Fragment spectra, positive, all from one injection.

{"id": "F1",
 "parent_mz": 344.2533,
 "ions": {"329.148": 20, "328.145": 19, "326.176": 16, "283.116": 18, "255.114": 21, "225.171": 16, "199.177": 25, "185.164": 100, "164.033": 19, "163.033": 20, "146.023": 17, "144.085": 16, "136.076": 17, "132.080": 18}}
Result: The ion is C17H34N3O4+. This scan alone may not settle the call. Some main peaks are unassigned, so the spectrum may be mixed. It comes off at 3.7 min.

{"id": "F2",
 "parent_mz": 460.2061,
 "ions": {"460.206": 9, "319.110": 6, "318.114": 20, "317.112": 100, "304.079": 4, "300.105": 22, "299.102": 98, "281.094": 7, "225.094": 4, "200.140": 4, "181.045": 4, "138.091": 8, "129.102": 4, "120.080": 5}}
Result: Ion formula probably C23H30N3O7+. It comes off at 3.8 min.
Annotated peaks: 120.080 C8H10N+; 129.102 C6H13N2O+; 138.091 C8H12NO+; 181.045 C4H9N2O6+; 200.140 C9H18N3O2+; 281.094 C16H13N2O3+; 299.102 C16H15N2O4+; 317.112 C16H17N2O5+; 460.206 C23H30N3O7+ (precursor)

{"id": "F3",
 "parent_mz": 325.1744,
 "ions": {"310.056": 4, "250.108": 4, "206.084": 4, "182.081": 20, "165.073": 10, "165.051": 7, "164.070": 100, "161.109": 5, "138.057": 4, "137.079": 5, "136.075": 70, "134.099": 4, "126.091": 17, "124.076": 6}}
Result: Ion formula probably C16H25N2O5+. The call may need more than this one scan. It comes off at 3.8 min.
Annotated peaks: 124.076 C7H10NO+; 126.091 C7H12NO+; 136.075 C8H10NO+; 164.070 C9H10NO2+; 165.051 C4H9N2O5+; 182.081 C9H12NO3+

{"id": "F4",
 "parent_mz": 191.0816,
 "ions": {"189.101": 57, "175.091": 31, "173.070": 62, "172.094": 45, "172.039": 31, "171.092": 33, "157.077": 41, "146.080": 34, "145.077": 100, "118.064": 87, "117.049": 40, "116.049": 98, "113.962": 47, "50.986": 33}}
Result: Neutral losses: H2O to 173.070, CH2O2 to 145.077, C2H5NO2 to 116.049. Formula candidates: C10H11N2O2+ (score 0.86, explains 36%). If right, neutral C10H10N2O2, [M+H]+. Assuming C10H11N2O2+: fragment formulas: 173.070 C10H9N2O+, 145.077 C9H9N2+, 118.064 C8H8N+, 116.049 C8H6N+. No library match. It comes off at 3.8 min.

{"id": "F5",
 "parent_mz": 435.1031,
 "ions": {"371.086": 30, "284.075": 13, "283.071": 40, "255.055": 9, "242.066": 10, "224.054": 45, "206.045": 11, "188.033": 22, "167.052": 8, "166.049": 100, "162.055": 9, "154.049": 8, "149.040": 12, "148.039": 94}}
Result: C19H19N2O10+; most likely C19H18N2O10 as [M+H]+. No structure assigned. It comes off at 3.9 min.
Annotated peaks: 148.039 C8H6NO2+; 154.049 C7H8NO3+; 162.055 C9H8NO2+; 166.049 C8H8NO3+; 188.033 C10H6NO3+; 206.045 C10H8NO4+; 224.054 C10H10NO5+; 242.066 C10H12NO6+; 283.071 C15H11N2O4+; 371.086 C18H15N2O7+

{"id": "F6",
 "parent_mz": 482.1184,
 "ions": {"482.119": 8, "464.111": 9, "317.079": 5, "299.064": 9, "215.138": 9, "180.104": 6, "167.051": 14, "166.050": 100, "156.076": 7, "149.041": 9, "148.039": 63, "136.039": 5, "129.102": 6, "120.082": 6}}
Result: Fragments with one fitting formula: 120.082 C8H10N+. Formula candidates: C21H19F3N3O7+ (score 0.18, explains 92%). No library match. It comes off at 4.0 min.

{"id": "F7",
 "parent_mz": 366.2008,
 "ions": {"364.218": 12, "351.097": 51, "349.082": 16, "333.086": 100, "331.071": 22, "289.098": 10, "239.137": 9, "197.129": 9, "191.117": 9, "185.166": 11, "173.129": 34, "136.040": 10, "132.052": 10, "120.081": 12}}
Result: Ion formula probably C18H28N3O5+. This scan alone may not settle the call. Some main peaks are unassigned, so the spectrum may be mixed. It comes off at 4.0 min.

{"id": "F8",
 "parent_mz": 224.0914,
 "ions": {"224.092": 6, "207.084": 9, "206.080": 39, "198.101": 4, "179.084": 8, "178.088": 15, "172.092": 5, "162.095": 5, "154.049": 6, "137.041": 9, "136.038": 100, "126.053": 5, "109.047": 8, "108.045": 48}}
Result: C11H14NO4+; most likely C11H13NO4 as [M+H]+. No structure assigned. This scan alone may not settle the call. It comes off at 4.0 min.
Annotated peaks: 108.045 C6H6NO+; 136.038 C7H6NO2+; 154.049 C7H8NO3+; 206.080 C11H12NO3+; 224.092 C11H14NO4+ (precursor)

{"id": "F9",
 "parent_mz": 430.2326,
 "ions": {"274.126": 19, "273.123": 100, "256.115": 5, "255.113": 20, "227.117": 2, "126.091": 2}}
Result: C23H32N3O5+; most likely C23H31N3O5 as [M+H]+. No structure assigned. It comes off at 4.0 min.
Annotated peaks: 255.113 C15H15N2O2+; 273.123 C15H17N2O3+

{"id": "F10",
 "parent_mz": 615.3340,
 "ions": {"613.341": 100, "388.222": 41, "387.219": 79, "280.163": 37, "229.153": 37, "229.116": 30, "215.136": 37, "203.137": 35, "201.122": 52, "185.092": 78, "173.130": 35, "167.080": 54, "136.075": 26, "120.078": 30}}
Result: C27H47N6O10+; most likely C27H46N6O10 as [M+H]+. No structure assigned. This scan alone may not settle the call. It comes off at 4.0 min.
Annotated peaks: 136.075 C8H10NO+; 185.092 C8H13N2O3+; 388.222 C21H30N3O4+

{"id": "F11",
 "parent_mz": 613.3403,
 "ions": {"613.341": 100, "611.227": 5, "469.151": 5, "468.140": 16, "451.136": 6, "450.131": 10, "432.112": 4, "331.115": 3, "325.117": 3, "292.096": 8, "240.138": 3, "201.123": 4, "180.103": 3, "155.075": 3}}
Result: The ion is C26H54NaO14+. Another ion of the same compound would help confirm this. It comes off at 4.1 min.

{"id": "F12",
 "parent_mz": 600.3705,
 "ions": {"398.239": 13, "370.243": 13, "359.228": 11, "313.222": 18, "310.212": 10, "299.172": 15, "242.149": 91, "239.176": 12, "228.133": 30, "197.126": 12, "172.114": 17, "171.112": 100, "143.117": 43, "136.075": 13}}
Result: C27H50N7O8+; most likely C27H49N7O8 as [M+H]+. No structure assigned. It comes off at 4.1 min.
Annotated peaks: 136.075 C8H10NO+; 143.117 C7H15N2O+; 171.112 C8H15N2O2+; 197.126 C5H17N4O4+; 228.133 C10H18N3O3+; 239.176 C13H23N2O2+; 242.149 C11H20N3O3+; 310.212 C16H28N3O3+; 313.222 C15H29N4O3+; 359.228 C16H31N4O5+; 398.239 C18H32N5O5+

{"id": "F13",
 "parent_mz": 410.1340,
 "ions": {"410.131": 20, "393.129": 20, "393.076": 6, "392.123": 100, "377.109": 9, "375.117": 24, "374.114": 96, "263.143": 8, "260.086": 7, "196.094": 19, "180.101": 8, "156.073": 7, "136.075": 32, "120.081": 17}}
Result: Neutral losses: H2O to 392.123, 2 H2O to 374.114. Fragments with one fitting formula: 120.081 C8H10N+. Often a marker: 120.081 (phenylalanine immonium); isomers are possible. No formula scored well. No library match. It comes off at 4.1 min.

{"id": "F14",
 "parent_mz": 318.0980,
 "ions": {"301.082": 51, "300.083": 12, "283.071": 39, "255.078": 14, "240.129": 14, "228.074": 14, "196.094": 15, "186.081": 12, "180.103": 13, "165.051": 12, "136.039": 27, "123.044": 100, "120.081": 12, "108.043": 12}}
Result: C16H16NO6+; most likely C16H15NO6 as [M+H]+. No structure assigned. Some main peaks are unassigned, so the spectrum may be mixed. It comes off at 4.2 min.

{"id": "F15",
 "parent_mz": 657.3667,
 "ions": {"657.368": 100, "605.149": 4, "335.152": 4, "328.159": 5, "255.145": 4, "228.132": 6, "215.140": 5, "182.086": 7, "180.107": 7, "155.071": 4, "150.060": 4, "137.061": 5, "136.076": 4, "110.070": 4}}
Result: The ion is C28H58NaO15+. Another ion of the same compound would help confirm this. It comes off at 4.2 min.

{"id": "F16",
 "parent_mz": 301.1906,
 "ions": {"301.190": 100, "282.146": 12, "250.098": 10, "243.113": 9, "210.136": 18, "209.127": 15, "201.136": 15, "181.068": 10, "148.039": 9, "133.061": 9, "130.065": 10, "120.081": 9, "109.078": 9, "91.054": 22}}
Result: Fragments with one fitting formula: 130.065 C9H8N+, 120.081 C8H10N+, 91.054 C7H7+. Often a marker: 130.065 (indole methylene), 120.081 (phenylalanine immonium), 91.054 (benzyl or tropylium); isomers are possible. No formula scored well. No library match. It comes off at 4.2 min.

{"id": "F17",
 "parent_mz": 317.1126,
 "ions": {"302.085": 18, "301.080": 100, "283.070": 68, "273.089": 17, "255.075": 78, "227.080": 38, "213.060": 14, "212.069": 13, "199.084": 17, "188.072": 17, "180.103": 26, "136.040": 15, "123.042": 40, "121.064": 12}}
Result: Ion formula probably C16H17N2O5+. This scan alone may not settle the call. It comes off at 4.3 min.
Annotated peaks: 121.064 C8H9O+; 136.040 C7H6NO2+; 180.103 C10H14NO2+; 188.072 C11H10NO2+; 199.084 C9H13NO4+•; 212.069 C13H10NO2+; 227.080 C13H11N2O2+; 255.075 C14H11N2O3+; 273.089 C14H13N2O4+; 283.070 C15H11N2O4+; 301.080 C15H13N2O5+

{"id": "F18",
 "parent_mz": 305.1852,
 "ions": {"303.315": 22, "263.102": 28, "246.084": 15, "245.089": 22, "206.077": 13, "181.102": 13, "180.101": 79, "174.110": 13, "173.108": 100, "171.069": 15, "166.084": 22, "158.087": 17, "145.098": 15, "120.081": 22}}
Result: Fragments with one fitting formula: 120.081 C8H10N+. Often a marker: 120.081 (phenylalanine immonium); isomers are possible. Formula candidates: C17H25N2O3+ (score 0.08, explains 26%). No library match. It comes off at 4.3 min.

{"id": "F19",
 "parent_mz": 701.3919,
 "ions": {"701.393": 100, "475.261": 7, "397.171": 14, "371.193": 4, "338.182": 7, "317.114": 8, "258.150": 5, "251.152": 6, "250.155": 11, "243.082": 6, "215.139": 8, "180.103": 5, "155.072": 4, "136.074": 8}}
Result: Ion formula probably C30H62NaO16+. Another ion of the same compound would help confirm this. It comes off at 4.3 min.

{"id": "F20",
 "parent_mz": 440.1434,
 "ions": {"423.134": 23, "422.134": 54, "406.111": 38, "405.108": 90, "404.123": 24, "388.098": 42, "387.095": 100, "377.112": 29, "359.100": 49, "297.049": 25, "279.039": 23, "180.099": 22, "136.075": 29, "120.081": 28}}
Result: C22H22N3O7+; most likely C22H21N3O7 as [M+H]+. No structure assigned. This scan alone may not settle the call. It comes off at 4.3 min.
Annotated peaks: 120.081 C8H10N+; 136.075 C8H10NO+; 297.049 C15H9N2O5+; 377.112 C21H17N2O5+; 387.095 C22H15N2O5+; 404.123 C22H18N3O5+; 405.108 C22H17N2O6+; 422.134 C22H20N3O6+

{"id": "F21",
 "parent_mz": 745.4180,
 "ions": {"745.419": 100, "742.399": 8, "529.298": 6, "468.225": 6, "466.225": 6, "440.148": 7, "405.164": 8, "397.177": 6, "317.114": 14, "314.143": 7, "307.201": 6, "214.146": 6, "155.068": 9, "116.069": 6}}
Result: Ion formula probably C32H66NaO17+. This scan alone may not settle the call. It comes off at 4.4 min.

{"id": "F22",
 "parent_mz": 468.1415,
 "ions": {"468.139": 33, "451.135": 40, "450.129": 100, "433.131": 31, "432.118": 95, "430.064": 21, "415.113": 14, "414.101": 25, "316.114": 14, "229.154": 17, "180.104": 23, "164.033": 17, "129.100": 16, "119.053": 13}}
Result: Neutral losses: H2O to 450.129, 2 H2O to 432.118. No formula scored well. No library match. It comes off at 4.5 min.

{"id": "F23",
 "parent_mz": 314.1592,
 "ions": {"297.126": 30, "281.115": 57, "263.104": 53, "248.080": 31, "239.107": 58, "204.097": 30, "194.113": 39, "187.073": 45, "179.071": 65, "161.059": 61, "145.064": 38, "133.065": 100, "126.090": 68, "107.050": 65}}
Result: Fragments with one fitting formula: 107.050 C7H7O+. No formula scored well. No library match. It comes off at 4.5 min.

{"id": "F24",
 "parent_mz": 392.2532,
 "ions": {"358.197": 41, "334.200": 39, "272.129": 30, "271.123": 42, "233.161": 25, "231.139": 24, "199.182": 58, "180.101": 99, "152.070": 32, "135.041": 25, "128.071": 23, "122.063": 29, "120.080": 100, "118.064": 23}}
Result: Ion formula probably C21H34N3O4+. This scan alone may not settle the call. It comes off at 4.5 min.
Chance of each structure for C21H33N3O4 [M+H]+: Phe-Ile-Ile, CCC(C)C(NC(=O)C(NC(=O)C(N)Cc1ccccc1)C(C)CC)C(=O)O (0.10); Phe-Leu-Ile, CCC(C)C(NC(=O)C(CC(C)C)NC(=O)C(N)Cc1ccccc1)C(=O)O (0.07); other (0.83)
Annotated peaks: 120.080 C8H10N+; 128.071 C6H10NO2+; 135.041 C3H7N2O4+; 152.070 C8H10NO2+; 180.101 C10H14NO2+; 231.139 C15H19O2+; 334.200 C19H28NO4+

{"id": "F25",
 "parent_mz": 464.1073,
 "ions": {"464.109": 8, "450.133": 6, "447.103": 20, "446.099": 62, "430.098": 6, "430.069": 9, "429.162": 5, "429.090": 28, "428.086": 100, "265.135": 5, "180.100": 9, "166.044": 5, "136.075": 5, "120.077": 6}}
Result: Neutral losses: 2 H2O to 428.086. Formula candidates: C21H20F2N3O5S+ (score 0.10, explains 83%). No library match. It comes off at 4.5 min.

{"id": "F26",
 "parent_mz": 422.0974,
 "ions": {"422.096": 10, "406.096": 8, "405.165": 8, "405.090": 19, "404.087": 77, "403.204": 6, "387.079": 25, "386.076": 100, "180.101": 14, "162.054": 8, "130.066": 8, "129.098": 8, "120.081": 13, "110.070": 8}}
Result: Neutral losses: H2O to 404.087, 2 H2O to 386.076. Fragments with one fitting formula: 130.066 C9H8N+, 120.081 C8H10N+. Formula candidates: C19H15F3N3O5+ (score 0.21, explains 78%). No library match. It comes off at 4.5 min.

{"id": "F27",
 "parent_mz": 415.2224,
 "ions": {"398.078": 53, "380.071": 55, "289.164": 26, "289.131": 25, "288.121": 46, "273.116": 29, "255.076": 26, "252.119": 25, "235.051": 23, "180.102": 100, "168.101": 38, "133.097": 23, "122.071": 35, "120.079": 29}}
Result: Ion formula probably C23H31N2O5+. It comes off at 4.5 min.

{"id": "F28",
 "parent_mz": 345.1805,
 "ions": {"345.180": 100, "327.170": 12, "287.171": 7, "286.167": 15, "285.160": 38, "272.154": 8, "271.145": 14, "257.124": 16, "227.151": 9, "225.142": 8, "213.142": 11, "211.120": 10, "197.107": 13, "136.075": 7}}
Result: [M+H]+ of C19H24N2O4; best candidate, uncertain: CC1=NC(=Cc2[nH]c(C)c(CCC(=O)O)c2C)C(C)=C1CCC(=O)O. It comes off at 4.6 min.
Chance of each structure for C19H24N2O4 [M+H]+: CC1=NC(=Cc2[nH]c(C)c(CCC(=O)O)c2C)C(C)=C1CCC(=O)O (0.52); CC1=NC(=Cc2[nH]c(C)c(CCC(=O)O)c2C)C(CCC(=O)O)=C1C (in silico) (0.03); other (0.45)
Annotated peaks: 136.075 C8H10NO+; 197.107 C13H13N2+; 211.120 C11H17NO3+•; 271.145 C16H19N2O2+; 285.160 C17H21N2O2+; 286.167 C17H22N2O2+•; 327.170 C19H23N2O3+; 345.180 C19H25N2O4+ (precursor)

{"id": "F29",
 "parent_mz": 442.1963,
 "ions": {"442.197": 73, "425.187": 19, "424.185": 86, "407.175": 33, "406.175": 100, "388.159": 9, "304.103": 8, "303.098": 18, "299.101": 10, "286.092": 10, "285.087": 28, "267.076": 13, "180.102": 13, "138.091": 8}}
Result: C23H28N3O6+; most likely C23H27N3O6 as [M+H]+. No structure assigned. It comes off at 4.7 min.
Annotated peaks: 138.091 C8H12NO+; 180.102 C10H14NO2+; 267.076 C15H11N2O3+; 285.087 C15H13N2O4+; 299.101 C16H15N2O4+; 303.098 C15H15N2O5+; 406.175 C23H24N3O4+; 424.185 C23H26N3O5+; 442.197 C23H28N3O6+ (precursor)

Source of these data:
Species: Homo sapiens
Instrument: maXis
Study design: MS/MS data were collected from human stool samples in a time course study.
Method: maXis instrument, MS/MS
Material: stool
Title: Human Stool Study from Human Stool
